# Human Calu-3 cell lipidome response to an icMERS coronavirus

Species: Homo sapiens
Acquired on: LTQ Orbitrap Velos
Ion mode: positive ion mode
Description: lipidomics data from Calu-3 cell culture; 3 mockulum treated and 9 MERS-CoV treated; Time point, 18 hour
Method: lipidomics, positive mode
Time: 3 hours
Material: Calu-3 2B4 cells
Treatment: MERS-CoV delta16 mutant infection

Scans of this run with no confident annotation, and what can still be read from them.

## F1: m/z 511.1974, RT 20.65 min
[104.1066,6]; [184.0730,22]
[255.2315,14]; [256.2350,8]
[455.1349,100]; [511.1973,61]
Mass differences fit C4H8 to 455.1349. By mass alone: 104.1066 C5H14NO+.

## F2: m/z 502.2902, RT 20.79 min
[104.1067,15] (C5H14NO+); [120.9660,3]
[339.2887,10] (C21H39O3+ loss of C2H7NNaO4P); [379.2834,2]
[441.2377,12] (C21H39NaO6P+ loss of C2H7NO); [443.2525,100] (C21H41NaO6P+ loss of C2H5NO)
[459.2475,92] (C21H41NaO7P+ loss of C2H5N)
Likely the lipid LPE 18:1 (C23H46NO7P, [M+Na]+).

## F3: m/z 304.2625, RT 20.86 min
[95.0853,2] (C7H11+); [105.0693,2] (C8H9+ loss of C12H25NO)
[109.1009,2] (C8H13+ loss of C12H21NO); [121.1009,5] (C9H13+ loss of C11H21NO)
[135.1170,4] (C10H15+ loss of C10H19NO); [147.1164,2] (C11H15+ loss of C9H19NO)
[149.1325,5] (C11H17+ loss of C9H17NO); [161.1323,3] (C12H17+ loss of C8H17NO)
[163.1479,6] (C12H19+ loss of C8H15NO); [173.1330,2] (C13H17+ loss of C7H17NO)
[175.1481,4] (C13H19+ loss of C7H15NO); [177.1634,3] (C13H21+ loss of C7H13NO)
[189.1637,5] (C14H21+ loss of C6H13NO); [203.1790,6] (C15H23+ loss of C5H11NO)
[269.2262,9] (C20H29+ loss of H2O + NH3); [286.3011,12]
[287.2366,39] (C20H31O+ loss of NH3); [304.2631,100] (C20H34NO+ precursor)
Composition C20H34NO+; not identified further. This scan alone may not settle the call.

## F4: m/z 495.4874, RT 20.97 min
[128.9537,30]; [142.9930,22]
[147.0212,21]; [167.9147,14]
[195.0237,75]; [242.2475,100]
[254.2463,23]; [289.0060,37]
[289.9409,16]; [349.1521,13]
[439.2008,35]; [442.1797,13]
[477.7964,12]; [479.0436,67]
Tentative composition C31H63N2O2+. This scan alone may not settle the call.

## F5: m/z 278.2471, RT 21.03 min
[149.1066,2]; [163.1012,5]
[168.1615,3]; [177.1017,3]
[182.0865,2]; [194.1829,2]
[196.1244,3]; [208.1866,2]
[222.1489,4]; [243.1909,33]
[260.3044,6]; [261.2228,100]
Composition C18H32NO+; not identified further. This scan alone may not settle the call.

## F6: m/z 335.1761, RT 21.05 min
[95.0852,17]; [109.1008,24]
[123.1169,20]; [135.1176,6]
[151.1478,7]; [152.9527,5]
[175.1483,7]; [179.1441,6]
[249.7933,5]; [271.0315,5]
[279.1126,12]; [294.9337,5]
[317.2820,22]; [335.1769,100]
By mass alone: 151.1478 C11H19+, 123.1169 C9H15+, 109.1008 C8H13+, 95.0852 C7H11+.

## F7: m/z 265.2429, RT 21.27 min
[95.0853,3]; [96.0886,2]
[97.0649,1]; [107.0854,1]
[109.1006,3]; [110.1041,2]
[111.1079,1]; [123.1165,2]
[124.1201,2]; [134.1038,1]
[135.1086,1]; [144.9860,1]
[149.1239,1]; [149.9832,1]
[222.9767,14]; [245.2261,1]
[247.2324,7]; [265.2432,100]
Mass differences fit H2O to 247.2324.

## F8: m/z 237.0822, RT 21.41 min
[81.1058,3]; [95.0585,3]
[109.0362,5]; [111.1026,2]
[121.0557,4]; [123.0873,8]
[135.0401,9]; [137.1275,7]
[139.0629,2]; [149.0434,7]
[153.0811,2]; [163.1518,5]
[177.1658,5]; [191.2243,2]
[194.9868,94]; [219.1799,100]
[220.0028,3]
Probably not a sample metabolite as such: calcium adduct ion, CaC8H21O3S+. This scan alone may not settle the call.

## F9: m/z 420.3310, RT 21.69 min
[171.1377,70] (C10H19O2+); [266.2839,100] (C18H36N+ loss of C4H10O6)
Tentative composition C22H46NO6+.

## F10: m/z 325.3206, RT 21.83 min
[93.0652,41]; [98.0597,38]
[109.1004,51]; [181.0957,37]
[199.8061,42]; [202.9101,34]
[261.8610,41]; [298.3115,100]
Tentative composition C20H41N2O+.

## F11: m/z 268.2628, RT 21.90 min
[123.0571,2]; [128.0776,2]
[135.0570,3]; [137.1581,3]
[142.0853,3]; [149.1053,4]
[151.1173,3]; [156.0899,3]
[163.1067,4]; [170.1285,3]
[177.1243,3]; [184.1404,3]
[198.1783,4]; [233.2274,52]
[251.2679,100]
Composition C17H34NO+; not identified further. This scan alone may not settle the call. Much of the strong signal is not assigned to this ion.

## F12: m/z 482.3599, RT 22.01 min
[104.1067,86] (C5H14NO+); [167.9795,14]
[184.0731,11] (C5H15NO4P+); [421.2084,36]
[482.3595,100] (C24H53NO6P+ precursor)
Likely the lipid LPC O-16:0 (C24H52NO6P, [M+H]+).

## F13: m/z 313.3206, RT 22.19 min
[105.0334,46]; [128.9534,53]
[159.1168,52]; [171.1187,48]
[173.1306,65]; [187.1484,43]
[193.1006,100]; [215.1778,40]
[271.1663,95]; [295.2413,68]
Composition C19H41N2O+; not identified further. This scan alone may not settle the call.

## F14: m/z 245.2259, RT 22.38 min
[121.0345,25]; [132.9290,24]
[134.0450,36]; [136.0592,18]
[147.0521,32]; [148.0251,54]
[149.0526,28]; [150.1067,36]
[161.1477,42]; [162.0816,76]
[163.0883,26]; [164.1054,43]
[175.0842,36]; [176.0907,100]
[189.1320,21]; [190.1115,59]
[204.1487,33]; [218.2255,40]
Composition C18H29+; not identified further. Another ion of the same compound would help confirm this. Much of the strong signal is not assigned to this ion.

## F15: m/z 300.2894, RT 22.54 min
[95.0852,3] (C7H11+); [97.1008,1]
[109.1009,2] (C8H13+ loss of C10H25NO2); [123.1167,1] (C9H15+ loss of C9H23NO2)
[137.1326,1]; [221.2266,1]
[239.2368,5] (C16H31O+ loss of C2H7NO); [270.2788,3] (C17H36NO+ loss of CH2O)
[282.2792,13] (C18H36NO+ loss of H2O); [283.2631,36] (C18H35O2+ loss of NH3)
[300.2892,100] (C18H38NO2+ precursor)
Likely Palmitoylethanolamide, CCCCCCCCCCCCCCCC(=O)NCCO or a close isomer (C18H37NO2, [M+H]+). Likely class: Organonitrogen compounds.
Chance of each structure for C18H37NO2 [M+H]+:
  Palmitoylethanolamide, CCCCCCCCCCCCCCCC(=O)NCCO: 74%
  2-aminoethyl hexadecanoate, CCCCCCCCCCCCCCCC(=O)OCCN: 4%
  something else: 22%

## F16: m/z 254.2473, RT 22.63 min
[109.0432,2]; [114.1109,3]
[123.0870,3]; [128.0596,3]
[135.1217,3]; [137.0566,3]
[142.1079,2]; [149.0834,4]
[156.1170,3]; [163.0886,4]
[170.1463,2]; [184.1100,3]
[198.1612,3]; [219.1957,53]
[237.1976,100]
Composition C16H32NO+; not identified further. This scan alone may not settle the call. Much of the strong signal is not assigned to this ion.

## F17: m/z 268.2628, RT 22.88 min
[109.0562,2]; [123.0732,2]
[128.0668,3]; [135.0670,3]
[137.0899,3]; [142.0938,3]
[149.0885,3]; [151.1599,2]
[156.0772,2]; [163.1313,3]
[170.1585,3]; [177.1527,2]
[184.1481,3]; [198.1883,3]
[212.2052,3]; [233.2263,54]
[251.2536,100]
Tentative composition C17H34NO+. Much of the strong signal is not assigned to this ion.

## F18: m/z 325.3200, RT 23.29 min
[95.0848,55] (C7H11+); [97.9585,19]
[109.1005,73] (C8H13+); [111.0484,20]
[123.1172,32] (C9H15+); [135.1162,31] (C10H15+ loss of C10H26N2O)
[137.1322,28] (C10H17+ loss of C10H24N2O); [151.1481,27] (C11H19+ loss of C9H22N2O)
[176.1850,19]; [224.9789,46]
[266.0050,32]; [266.9892,100]
[308.2945,26] (C20H38NO+ loss of NH3)
Tentative composition C20H41N2O+.

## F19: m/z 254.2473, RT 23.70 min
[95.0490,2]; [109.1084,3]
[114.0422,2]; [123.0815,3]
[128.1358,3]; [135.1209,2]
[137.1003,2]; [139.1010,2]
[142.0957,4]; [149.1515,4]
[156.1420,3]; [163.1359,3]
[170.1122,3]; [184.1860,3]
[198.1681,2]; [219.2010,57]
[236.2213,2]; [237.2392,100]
Composition C16H32NO+; not identified further. This scan alone may not settle the call. Much of the strong signal is not assigned to this ion.

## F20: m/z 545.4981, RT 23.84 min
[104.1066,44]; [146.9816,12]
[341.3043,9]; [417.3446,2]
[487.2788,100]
Tentative composition C33H66N2NaO2+. Another ion of the same compound would help confirm this. Much of the strong signal is not assigned to this ion.

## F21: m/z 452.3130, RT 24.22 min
[155.0101,4] (C3H8O5P+); [280.2993,100] (C19H38N+ loss of C3H9O6P)
[298.3097,41] (C19H40NO+ loss of C3H7O5P); [378.2759,12] (C19H41NO4P+ loss of C3H6O2)
[434.3022,20] (C22H45NO5P+ loss of H2O); [452.3124,21] (C22H47NO6P+ precursor)
A weak lead: LPE O-17:1, C22H46NO6P, [M+H]+.

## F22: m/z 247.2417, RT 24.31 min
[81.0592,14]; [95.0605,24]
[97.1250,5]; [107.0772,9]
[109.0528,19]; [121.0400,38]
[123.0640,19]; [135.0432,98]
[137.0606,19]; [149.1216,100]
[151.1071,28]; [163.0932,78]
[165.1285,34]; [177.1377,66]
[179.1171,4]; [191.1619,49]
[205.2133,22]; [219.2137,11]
No annotation.

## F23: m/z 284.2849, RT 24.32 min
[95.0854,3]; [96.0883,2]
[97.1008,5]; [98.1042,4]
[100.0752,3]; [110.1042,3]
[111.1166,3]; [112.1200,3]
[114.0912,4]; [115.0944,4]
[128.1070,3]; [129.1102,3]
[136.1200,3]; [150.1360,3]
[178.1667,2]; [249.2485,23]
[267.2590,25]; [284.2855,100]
Mass differences fit NH3 to 267.2590, H2O + NH3 to 249.2485.

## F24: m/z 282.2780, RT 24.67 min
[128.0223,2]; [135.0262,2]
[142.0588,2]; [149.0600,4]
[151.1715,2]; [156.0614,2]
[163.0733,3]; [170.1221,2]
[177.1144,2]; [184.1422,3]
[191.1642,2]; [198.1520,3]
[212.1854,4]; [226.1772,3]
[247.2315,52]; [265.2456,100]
Tentative composition C18H36NO+. Much of the strong signal is not assigned to this ion.

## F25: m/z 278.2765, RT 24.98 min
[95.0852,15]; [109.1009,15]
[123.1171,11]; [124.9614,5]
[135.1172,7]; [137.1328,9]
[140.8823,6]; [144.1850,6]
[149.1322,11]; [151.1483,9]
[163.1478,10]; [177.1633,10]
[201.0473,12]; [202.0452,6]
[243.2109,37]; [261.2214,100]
No confident match or formula.
